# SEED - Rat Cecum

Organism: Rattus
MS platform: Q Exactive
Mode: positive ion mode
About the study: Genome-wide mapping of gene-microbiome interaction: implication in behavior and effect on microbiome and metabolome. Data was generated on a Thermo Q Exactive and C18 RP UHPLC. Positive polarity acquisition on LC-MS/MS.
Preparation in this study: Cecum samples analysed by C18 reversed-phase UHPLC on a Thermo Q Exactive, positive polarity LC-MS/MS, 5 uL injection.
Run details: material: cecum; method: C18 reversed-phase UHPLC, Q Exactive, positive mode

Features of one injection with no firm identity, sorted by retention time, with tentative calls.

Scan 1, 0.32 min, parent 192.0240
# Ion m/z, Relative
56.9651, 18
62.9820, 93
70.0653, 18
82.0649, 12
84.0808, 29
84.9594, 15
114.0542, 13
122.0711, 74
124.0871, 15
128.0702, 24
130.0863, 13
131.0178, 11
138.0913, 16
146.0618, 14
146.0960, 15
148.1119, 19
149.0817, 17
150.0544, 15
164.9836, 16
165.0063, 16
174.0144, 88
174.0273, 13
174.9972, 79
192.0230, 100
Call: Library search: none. No confident formula. Mass differences fit NH3 to 174.9972, H2O to 174.0144, C5H7NO3 to 62.9820.

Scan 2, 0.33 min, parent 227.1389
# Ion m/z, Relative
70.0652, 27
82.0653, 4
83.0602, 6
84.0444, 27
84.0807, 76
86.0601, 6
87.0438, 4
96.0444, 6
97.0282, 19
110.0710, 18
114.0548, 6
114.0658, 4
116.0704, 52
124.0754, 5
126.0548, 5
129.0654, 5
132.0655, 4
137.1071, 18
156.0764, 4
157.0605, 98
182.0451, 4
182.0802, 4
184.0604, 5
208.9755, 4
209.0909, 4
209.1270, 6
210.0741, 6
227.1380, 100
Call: C11H19N2O3+; most likely C11H18N2O3 as [M+H]+. No structure assigned. Class: Carboxylic acids and derivatives.
Candidates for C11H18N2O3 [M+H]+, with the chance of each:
1-(piperidine-2-carbonyl)pyrrolidine-2-carboxylic acid, O=C(O)C1CCCN1C(=O)C1CCCCN1 0.18
not listed 0.82
Fragment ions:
70.0652 C4H8N+
82.0653 C5H8N+
83.0602 C4H7N2+
84.0444 C4H6NO+
84.0807 C5H10N+
86.0601 C4H8NO+
96.0444 C5H6NO+
97.0282 C5H5O2+
114.0548 C5H8NO2+
116.0704 C5H10NO2+
124.0754 C7H10NO+
126.0548 C6H8NO2+
129.0654 C5H9N2O2+
132.0655 C5H10NO3+
137.1071 C8H13N2+
157.0605 C6H9N2O3+
182.0802 C9H12NO3+
227.1380 C11H19N2O3+ (precursor)

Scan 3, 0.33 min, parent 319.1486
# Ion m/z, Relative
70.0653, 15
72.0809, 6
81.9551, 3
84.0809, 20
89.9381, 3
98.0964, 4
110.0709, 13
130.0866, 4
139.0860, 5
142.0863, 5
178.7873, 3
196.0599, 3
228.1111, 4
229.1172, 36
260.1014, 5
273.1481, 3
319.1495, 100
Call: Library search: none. Candidate ion formulas, none certain: C13H23N2O7+ (score 0.25, explains 61%). Mass differences fit C6H12O6 to 139.0860. Low-mass fragments fit 142.0863 C7H12NO2+, 139.0860 C7H11N2O+, 130.0866 C6H12NO2+, 110.0709 C5H8N3+, 98.0964 C6H12N+, 84.0809 C5H10N+, 72.0809 C4H10N+, 70.0653 C4H8N+. Often a marker: 110.0709 (histidine immonium), 84.0809 (lysine or pipecolate immonium), 70.0653 (proline immonium); isomers are possible.

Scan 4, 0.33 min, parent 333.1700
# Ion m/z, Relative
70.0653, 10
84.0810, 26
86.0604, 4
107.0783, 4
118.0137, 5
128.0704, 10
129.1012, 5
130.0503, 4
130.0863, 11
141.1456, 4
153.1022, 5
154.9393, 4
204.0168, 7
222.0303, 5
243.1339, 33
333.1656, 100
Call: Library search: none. No confident formula. Low-mass fragments fit 153.1022 C8H13N2O+, 130.0863 C6H12NO2+, 130.0503 C5H8NO3+, 128.0704 C6H10NO2+, 86.0604 C4H8NO+, 84.0810 C5H10N+, 70.0653 C4H8N+. Often a marker: 84.0810 (lysine or pipecolate immonium), 70.0653 (proline immonium); isomers are possible.

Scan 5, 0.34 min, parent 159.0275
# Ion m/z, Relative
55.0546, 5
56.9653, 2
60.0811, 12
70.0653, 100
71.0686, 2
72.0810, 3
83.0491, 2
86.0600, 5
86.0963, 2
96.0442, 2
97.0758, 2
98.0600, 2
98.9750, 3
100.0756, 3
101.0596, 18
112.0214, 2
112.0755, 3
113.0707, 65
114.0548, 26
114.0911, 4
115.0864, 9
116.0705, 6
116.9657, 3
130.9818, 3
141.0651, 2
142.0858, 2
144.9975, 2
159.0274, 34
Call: Tentative composition C5H4N4NaO+. Possibly formed in the source. Some main peaks are unassigned, so the spectrum may be mixed.

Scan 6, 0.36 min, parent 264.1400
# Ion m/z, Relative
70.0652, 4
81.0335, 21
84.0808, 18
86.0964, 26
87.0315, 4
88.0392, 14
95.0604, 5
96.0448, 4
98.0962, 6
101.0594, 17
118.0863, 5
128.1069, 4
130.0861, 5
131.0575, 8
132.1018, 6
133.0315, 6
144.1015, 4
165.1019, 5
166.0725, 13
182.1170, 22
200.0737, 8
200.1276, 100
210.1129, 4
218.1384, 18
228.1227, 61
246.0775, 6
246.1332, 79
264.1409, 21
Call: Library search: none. No confident formula. Low-mass fragments fit 98.0962 C6H12N+, 86.0964 C5H12N+, 84.0808 C5H10N+, 81.0335 C5H5O+. Often a marker: 86.0964 (leucine or isoleucine immonium), 84.0808 (lysine or pipecolate immonium); isomers are possible.

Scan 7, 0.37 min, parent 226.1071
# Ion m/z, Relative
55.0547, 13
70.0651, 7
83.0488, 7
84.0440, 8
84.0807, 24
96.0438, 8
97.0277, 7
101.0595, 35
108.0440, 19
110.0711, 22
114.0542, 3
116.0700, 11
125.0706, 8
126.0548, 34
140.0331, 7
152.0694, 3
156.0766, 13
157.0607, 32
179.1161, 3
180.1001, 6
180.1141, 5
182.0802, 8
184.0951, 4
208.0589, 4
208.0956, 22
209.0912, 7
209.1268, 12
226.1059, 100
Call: C11H16NO4+; most likely C11H15NO4 as [M+H]+. No structure assigned.
Fragment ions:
55.0547 C4H7+
70.0651 C4H8N+
83.0488 C5H7O+
84.0440 C4H6NO+
84.0807 C5H10N+
96.0438 C5H6NO+
97.0277 C5H5O2+
101.0595 C5H9O2+
108.0440 C6H6NO+
114.0542 C5H8NO2+
116.0700 C5H10NO2+
126.0548 C6H8NO2+
140.0331 C6H6NO3+
152.0694 C8H10NO2+
182.0802 C9H12NO3+
208.0956 C11H14NO3+
226.1059 C11H16NO4+ (precursor)

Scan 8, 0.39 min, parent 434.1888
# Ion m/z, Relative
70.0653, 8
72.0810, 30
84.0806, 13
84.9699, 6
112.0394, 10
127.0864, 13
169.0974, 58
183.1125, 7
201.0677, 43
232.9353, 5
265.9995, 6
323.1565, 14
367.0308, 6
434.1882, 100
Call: Tentative composition C17H32N5O4S2+.
Fragment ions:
70.0653 C4H8N+
72.0810 C4H10N+
84.0806 C5H10N+
112.0394 C5H6NO2+
127.0864 C6H11N2O+
169.0974 C8H13N2O2+
183.1125 C9H15N2O2+
201.0677 C6H11N5OS+•
323.1565 C12H27N4O2S2+
434.1882 C17H32N5O4S2+ (precursor)

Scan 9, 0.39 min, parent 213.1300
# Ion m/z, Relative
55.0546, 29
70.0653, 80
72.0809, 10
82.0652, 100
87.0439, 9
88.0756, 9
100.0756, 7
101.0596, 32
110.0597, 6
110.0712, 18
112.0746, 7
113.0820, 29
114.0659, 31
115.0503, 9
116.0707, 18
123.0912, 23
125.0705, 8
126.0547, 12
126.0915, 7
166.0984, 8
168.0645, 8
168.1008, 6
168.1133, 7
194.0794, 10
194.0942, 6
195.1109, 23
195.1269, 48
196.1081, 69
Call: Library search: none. No confident formula. Low-mass fragments fit 55.0546 C4H7+.

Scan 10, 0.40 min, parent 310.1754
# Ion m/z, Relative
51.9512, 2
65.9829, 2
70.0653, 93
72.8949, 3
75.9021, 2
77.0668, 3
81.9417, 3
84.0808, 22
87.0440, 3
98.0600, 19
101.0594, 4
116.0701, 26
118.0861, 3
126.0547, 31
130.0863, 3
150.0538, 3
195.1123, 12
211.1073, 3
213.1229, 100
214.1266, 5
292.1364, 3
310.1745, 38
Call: Likely Pro-Pro-Pro, O=C(O)C1CCCN1C(=O)C1CCCN1C(=O)C1CCCN1 or a close isomer (C15H23N3O4, [M+H]+). Class: Polypeptides.
Candidates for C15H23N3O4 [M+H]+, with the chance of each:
Pro-Pro-Pro, O=C(O)C1CCCN1C(=O)C1CCCN1C(=O)C1CCCN1 0.78
not listed 0.22
Fragment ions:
70.0653 C4H8N+
84.0808 C5H10N+
98.0600 C5H8NO+
101.0594 C5H9O2+
116.0701 C5H10NO2+
126.0547 C6H8NO2+
195.1123 C10H15N2O2+
213.1229 C10H17N2O3+
310.1745 C15H24N3O4+ (precursor)

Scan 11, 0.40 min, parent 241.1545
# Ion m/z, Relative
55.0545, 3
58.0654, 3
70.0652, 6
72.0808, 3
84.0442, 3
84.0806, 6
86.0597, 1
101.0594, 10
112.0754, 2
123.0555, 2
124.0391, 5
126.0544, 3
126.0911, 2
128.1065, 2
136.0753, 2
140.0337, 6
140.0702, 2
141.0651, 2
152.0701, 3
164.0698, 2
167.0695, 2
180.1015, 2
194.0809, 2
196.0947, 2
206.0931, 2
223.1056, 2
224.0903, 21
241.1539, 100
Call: Tentative composition C12H21N2O3+. This scan alone may not settle the call.
Fragment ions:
55.0545 C4H7+
58.0654 C3H8N+
70.0652 C4H8N+
72.0808 C4H10N+
84.0442 C4H6NO+
84.0806 C5H10N+
86.0597 C4H8NO+
101.0594 C5H9O2+
112.0754 C6H10NO+
123.0555 C6H7N2O+
124.0391 C6H6NO2+
126.0544 C6H8NO2+
126.0911 C7H12NO+
128.1065 C7H14NO+
136.0753 C8H10NO+
140.0337 C6H6NO3+
140.0702 C7H10NO2+
141.0651 C6H9N2O2+
152.0701 C8H10NO2+
164.0698 C9H10NO2+
167.0695 C9H11O3+
180.1015 C10H14NO2+
241.1539 C12H21N2O3+ (precursor)

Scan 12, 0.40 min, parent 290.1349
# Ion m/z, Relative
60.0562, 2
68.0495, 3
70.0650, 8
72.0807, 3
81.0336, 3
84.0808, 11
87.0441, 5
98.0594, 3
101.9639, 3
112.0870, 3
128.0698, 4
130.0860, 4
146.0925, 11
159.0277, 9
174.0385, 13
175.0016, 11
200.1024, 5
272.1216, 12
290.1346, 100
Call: Tentative composition C11H20N3O6+. This scan alone may not settle the call.
Fragment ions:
68.0495 C4H6N+
70.0650 C4H8N+
72.0807 C4H10N+
81.0336 C5H5O+
84.0808 C5H10N+
87.0441 C4H7O2+
98.0594 C5H8NO+
112.0870 C5H10N3+
128.0698 C6H10NO2+
130.0860 C6H12NO2+
146.0925 C5H12N3O2+
159.0277 C6H7O5+
174.0385 C6H8NO5+
200.1024 C8H14N3O3+
290.1346 C11H20N3O6+ (precursor)

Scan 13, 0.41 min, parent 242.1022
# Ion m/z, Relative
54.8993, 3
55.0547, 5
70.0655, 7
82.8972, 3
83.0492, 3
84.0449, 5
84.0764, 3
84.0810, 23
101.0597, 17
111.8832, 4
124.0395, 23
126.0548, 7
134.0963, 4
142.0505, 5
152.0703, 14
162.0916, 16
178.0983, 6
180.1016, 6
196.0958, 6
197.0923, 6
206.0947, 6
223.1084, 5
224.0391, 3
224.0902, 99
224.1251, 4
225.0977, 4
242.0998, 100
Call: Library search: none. No confident formula. Low-mass fragments fit 152.0703 C8H10NO2+, 126.0548 C6H8NO2+, 124.0395 C6H6NO2+, 101.0597 C5H9O2+, 84.0810 C5H10N+, 84.0449 C4H6NO+, 70.0655 C4H8N+, 55.0547 C4H7+. Often a marker: 84.0810 (lysine or pipecolate immonium); isomers are possible.

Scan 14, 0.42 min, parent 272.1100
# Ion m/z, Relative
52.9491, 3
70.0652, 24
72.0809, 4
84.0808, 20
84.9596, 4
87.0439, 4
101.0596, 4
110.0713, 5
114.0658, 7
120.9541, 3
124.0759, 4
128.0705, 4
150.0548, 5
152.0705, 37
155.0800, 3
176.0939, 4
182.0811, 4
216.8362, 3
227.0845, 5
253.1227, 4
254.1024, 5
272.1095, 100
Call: Tentative composition C10H19NNaO6+. This ion alone may not settle the call.
Fragment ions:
70.0652 C4H8N+
72.0809 C4H10N+
84.0808 C5H10N+
87.0439 C4H7O2+
101.0596 C5H9O2+
124.0759 C7H10NO+
128.0705 C6H10NO2+
150.0548 C8H8NO2+
152.0705 C8H10NO2+
182.0811 C9H12NO3+
272.1095 C10H19NNaO6+ (precursor)

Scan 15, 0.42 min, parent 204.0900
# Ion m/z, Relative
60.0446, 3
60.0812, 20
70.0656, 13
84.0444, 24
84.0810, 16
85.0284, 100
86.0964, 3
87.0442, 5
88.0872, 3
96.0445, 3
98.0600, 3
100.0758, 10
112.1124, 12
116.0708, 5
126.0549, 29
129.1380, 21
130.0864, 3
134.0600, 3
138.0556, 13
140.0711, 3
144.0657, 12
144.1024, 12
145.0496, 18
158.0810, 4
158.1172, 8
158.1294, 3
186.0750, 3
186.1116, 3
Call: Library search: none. No confident formula. Low-mass fragments fit 112.1124 C7H14N+, 100.0758 C5H10NO+, 84.0810 C5H10N+, 84.0444 C4H6NO+, 70.0656 C4H8N+, 60.0812 C3H10N+. Often a marker: 84.0810 (lysine or pipecolate immonium), 84.0444 (glutamate or glutamine fragment); isomers are possible.

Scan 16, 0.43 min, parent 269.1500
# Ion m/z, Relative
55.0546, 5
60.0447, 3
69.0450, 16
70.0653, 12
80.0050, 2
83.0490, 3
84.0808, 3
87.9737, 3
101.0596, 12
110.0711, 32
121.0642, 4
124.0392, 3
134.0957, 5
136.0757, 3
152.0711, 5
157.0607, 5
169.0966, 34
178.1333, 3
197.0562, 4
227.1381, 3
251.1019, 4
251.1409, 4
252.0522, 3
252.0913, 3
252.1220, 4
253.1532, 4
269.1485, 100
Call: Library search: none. No confident formula. Low-mass fragments fit 169.0966 C8H13N2O2+, 157.0607 C6H9N2O3+, 136.0757 C8H10NO+, 134.0957 C9H12N+, 124.0392 C6H6NO2+, 110.0711 C5H8N3+, 101.0596 C5H9O2+, 84.0808 C5H10N+, 83.0490 C5H7O+, 70.0653 C4H8N+, 69.0450 C3H5N2+, 60.0447 C2H6NO+, 55.0546 C4H7+. Often a marker: 110.0711 (histidine immonium), 70.0653 (proline immonium); isomers are possible.

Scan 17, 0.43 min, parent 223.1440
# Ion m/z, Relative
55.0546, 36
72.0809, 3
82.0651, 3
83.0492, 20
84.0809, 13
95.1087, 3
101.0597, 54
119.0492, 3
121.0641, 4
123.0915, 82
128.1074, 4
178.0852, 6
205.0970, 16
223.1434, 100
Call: Tentative composition C12H19N2O2+.
Fragment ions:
55.0546 C4H7+
72.0809 C4H10N+
83.0492 C5H7O+
84.0809 C5H10N+
101.0597 C5H9O2+
121.0641 C8H9O+
123.0915 C7H11N2+
128.1074 C7H14NO+
178.0852 C10H12NO2+
223.1434 C12H19N2O2+ (precursor)

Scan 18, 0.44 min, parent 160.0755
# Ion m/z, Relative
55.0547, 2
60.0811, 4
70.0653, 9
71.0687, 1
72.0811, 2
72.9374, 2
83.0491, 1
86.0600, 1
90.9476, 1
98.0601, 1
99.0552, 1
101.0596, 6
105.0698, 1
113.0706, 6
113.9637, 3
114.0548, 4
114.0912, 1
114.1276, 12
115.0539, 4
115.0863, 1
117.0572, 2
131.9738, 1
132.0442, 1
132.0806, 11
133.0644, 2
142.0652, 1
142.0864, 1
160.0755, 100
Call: C10H10NO+; most likely C10H9NO as [M+H]+. No structure assigned.

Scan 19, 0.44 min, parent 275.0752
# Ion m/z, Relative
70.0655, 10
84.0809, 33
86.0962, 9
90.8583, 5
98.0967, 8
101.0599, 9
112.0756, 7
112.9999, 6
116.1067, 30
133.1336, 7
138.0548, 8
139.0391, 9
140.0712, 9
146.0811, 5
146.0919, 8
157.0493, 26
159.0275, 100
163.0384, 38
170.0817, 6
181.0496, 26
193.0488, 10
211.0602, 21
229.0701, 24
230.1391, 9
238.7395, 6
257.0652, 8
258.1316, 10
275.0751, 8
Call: [M+Na]+ of C10H12N4O4; best candidate, uncertain: Deoxyinosine, O=c1[nH]cnc2c1ncn2C1CC(O)C(CO)O1. This scan alone may not settle the call.
Candidates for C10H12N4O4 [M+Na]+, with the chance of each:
Deoxyinosine, O=c1[nH]cnc2c1ncn2C1CC(O)C(CO)O1 0.65
not listed 0.35
Fragment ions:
70.0655 C4H8N+
84.0809 C5H10N+
101.0599 C5H9O2+
112.0756 C6H10NO+
138.0548 C7H8NO2+
139.0391 C7H7O3+
140.0712 C7H10NO2+
157.0493 C7H9O4+
159.0275 C5H4N4NaO+
170.0817 C8H12NO3+
229.0701 C9H10N4NaO2+
275.0751 C10H12N4NaO4+ (precursor)
